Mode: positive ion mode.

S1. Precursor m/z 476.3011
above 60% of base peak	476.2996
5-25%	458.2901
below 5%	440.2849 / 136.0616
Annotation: Tentative composition C27H42NO6+. (p = 0.81). Retention time: 6.1 min.
Peak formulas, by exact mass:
- 458.2901: C27H40NO5+ (H2O lost)
- 476.2996: precursor

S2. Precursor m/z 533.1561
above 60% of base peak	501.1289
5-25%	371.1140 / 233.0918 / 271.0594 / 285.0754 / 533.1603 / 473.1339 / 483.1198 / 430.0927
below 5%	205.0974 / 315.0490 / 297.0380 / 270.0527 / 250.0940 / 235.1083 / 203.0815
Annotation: Tentative composition C28H25N2O9+. This ion alone may not settle the call. (p = 0.67). Retention time: 6.2 min.
Peak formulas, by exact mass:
- 205.0974: C11H13N2O2+
- 233.0918: C12H13N2O3+
- 271.0594: C15H11O5+
- 285.0754: C16H13O5+
- 315.0490: C16H11O7+
- 371.1140: C20H19O7+
- 430.0927: C24H16NO7+
- 473.1339: C26H21N2O7+ (C2H4O2 lost)
- 483.1198: C27H19N2O7+ (CH6O2 lost)
- 501.1289: C27H21N2O8+ (CH4O lost)
- 533.1603: precursor

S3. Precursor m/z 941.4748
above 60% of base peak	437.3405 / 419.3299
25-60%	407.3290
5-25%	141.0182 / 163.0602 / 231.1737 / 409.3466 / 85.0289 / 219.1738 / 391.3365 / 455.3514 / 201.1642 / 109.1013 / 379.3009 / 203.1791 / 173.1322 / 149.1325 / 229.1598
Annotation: Tentative composition C47H73O19+. Likely class: Prenol lipids. (p = 0.84). Retention time: 6.2 min.
Peak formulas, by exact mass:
- 85.0289: C4H5O2+
- 109.1013: C8H13+
- 141.0182: C6H5O4+
- 149.1325: C11H17+
- 163.0602: C6H11O5+
- 173.1322: C13H17+
- 201.1642: C15H21+
- 203.1791: C15H23+
- 219.1738: C15H23O+
- 229.1598: C16H21O+
- 231.1737: C16H23O+
- 379.3009: C27H39O+
- 391.3365: C29H43+
- 409.3466: C29H45O+
- 419.3299: C30H43O+
- 437.3405: C30H45O2+
- 455.3514: C30H47O3+

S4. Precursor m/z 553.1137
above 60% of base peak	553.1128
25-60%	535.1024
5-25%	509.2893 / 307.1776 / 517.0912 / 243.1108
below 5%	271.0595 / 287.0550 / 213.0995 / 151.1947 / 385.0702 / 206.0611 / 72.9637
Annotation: Neutral losses: H2O to 535.1024, 2 H2O to 517.0912. Retention time: 6.3 min.

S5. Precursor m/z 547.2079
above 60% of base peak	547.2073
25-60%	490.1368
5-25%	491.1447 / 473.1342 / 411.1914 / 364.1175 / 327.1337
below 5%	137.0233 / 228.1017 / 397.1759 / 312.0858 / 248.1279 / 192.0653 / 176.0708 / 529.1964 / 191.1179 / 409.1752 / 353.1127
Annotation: Candidate ion formulas, none certain: C30H31N2O8+, score 0.36. Neutral losses: C4H8 to 491.1447. Retention time: 6.3 min.

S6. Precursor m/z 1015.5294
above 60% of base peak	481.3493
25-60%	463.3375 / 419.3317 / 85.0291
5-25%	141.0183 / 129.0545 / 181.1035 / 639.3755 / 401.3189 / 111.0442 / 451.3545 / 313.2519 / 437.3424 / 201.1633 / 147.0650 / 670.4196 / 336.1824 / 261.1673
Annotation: By mass alone: 111.0442 C6H7O2+, 85.0291 C4H5O2+. Retention time: 6.4 min.

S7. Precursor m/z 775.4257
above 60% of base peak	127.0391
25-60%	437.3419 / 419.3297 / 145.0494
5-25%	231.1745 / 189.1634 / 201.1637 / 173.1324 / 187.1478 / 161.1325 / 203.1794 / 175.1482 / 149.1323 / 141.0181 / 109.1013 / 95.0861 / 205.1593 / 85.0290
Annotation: Tentative composition C42H63O13+. (p = 0.79). Retention time: 6.4 min.
Peak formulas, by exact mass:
- 85.0290: C4H5O2+
- 95.0861: C7H11+
- 109.1013: C8H13+
- 127.0391: C6H7O3+
- 141.0181: C6H5O4+
- 145.0494: C6H9O4+
- 149.1323: C11H17+
- 161.1325: C12H17+
- 173.1324: C13H17+
- 175.1482: C13H19+
- 187.1478: C14H19+
- 189.1634: C14H21+
- 201.1637: C15H21+
- 203.1794: C15H23+
- 205.1593: C14H21O+
- 231.1745: C16H23O+
- 419.3297: C30H43O+
- 437.3419: C30H45O2+

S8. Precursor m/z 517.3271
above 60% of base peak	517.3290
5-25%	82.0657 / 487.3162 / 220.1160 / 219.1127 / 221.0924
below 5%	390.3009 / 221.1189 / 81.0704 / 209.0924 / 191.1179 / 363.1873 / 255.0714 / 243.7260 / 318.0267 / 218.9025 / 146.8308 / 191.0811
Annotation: Neutral losses: CH2O to 487.3162. By mass alone: 82.0657 C5H8N+, 81.0704 C6H9+. Retention time: 6.5 min.

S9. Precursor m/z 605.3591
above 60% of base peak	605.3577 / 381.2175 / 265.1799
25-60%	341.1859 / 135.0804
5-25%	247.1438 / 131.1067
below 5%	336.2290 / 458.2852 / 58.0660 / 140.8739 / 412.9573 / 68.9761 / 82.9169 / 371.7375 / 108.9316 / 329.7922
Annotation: Candidate ion formulas, none certain: C36H49N2O6+, score 0.15. Retention time: 6.6 min.

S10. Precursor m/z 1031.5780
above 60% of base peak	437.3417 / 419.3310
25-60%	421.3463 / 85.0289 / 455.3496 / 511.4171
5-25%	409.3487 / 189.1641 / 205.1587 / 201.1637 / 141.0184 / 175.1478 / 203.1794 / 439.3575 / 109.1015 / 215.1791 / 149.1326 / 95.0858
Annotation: C52H87O20+; most likely C52H86O20 as [M+H]+. No structure assigned. Likely class: Prenol lipids. (p = 0.85). Retention time: 7.1 min.
Peak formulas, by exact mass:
- 85.0289: C4H5O2+
- 95.0858: C7H11+
- 109.1015: C8H13+
- 141.0184: C6H5O4+
- 149.1326: C11H17+
- 175.1478: C13H19+
- 189.1641: C14H21+
- 201.1637: C15H21+
- 203.1794: C15H23+
- 205.1587: C14H21O+
- 215.1791: C16H23+
- 409.3487: C29H45O+
- 419.3310: C30H43O+
- 421.3463: C30H45O+
- 437.3417: C30H45O2+
- 439.3575: C30H47O2+
- 511.4171: C34H55O3+

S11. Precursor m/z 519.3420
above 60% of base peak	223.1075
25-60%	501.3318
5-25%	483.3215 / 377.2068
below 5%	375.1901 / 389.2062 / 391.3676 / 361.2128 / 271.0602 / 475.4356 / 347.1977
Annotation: Tentative composition C29H47N2O6+. (p = 0.64). Retention time: 7.3 min.
Peak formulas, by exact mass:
- 223.1075: C11H15N2O3+
- 375.1901: C20H27N2O5+
- 377.2068: C20H29N2O5+
- 483.3215: C29H43N2O4+ (2 H2O lost)
- 501.3318: C29H45N2O5+ (H2O lost)

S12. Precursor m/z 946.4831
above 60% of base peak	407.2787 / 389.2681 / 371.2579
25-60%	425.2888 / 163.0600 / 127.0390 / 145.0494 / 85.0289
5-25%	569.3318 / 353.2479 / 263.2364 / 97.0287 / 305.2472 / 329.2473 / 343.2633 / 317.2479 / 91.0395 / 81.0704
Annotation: By mass alone: 127.0390 C6H7O3+, 97.0287 C5H5O2+, 91.0395 C3H7O3+, 85.0289 C4H5O2+, 81.0704 C6H9+. Retention time: 7.3 min.

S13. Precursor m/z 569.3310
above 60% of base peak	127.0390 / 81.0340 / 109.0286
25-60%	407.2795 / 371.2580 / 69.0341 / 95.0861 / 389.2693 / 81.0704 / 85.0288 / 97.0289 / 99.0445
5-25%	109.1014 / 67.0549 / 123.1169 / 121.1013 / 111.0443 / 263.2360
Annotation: Tentative composition C30H49O10+. (p = 0.65). Retention time: 7.3 min.
Peak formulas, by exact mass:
- 67.0549: C5H7+
- 69.0341: C4H5O+
- 81.0340: C5H5O+
- 81.0704: C6H9+
- 85.0288: C4H5O2+
- 95.0861: C7H11+
- 97.0289: C5H5O2+
- 99.0445: C5H7O2+
- 109.0286: C6H5O2+
- 109.1014: C8H13+
- 111.0443: C6H7O2+
- 121.1013: C9H13+
- 123.1169: C9H15+
- 127.0390: C6H7O3+
- 263.2360: C18H31O+
- 371.2580: C24H35O3+
- 389.2693: C24H37O4+
- 407.2795: C24H39O5+

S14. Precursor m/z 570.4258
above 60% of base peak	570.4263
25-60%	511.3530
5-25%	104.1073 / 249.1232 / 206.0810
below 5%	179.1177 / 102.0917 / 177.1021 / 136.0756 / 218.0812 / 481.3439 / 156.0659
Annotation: Tentative composition C34H56N3O4+. (p = 0.81). Retention time: 7.6 min.
Peak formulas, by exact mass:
- 102.0917: C5H12NO+
- 104.1073: C5H14NO+
- 136.0756: C8H10NO+
- 177.1021: C10H13N2O+
- 179.1177: C10H15N2O+
- 206.0810: C11H12NO3+
- 218.0812: C12H12NO3+
- 249.1232: C13H17N2O3+
- 481.3439: C30H45N2O3+ (C4H11NO lost)
- 511.3530: C31H47N2O4+ (C3H9N lost)
- 570.4263: precursor

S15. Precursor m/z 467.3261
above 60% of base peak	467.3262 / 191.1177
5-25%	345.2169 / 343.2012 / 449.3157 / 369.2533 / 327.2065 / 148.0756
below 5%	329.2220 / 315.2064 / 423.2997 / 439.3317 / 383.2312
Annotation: C29H43N2O3+; most likely C29H42N2O3 as [M+H]+. No structure assigned. Likely class: Lupin alkaloids. (p = 0.81). Retention time: 7.9 min.
Peak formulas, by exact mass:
- 148.0756: C9H10NO+
- 191.1177: C11H15N2O+
- 315.2064: C19H27N2O2+
- 327.2065: C20H27N2O2+
- 329.2220: C20H29N2O2+
- 343.2012: C20H27N2O3+
- 345.2169: C20H29N2O3+
- 369.2533: C23H33N2O2+ (C6H10O lost)
- 423.2997: C27H39N2O2+ (C2H4O lost)
- 449.3157: C29H41N2O2+ (H2O lost)
- 467.3262: precursor

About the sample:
Species: Thermopsis montana
MS platform: Orbitrap Fusion
Run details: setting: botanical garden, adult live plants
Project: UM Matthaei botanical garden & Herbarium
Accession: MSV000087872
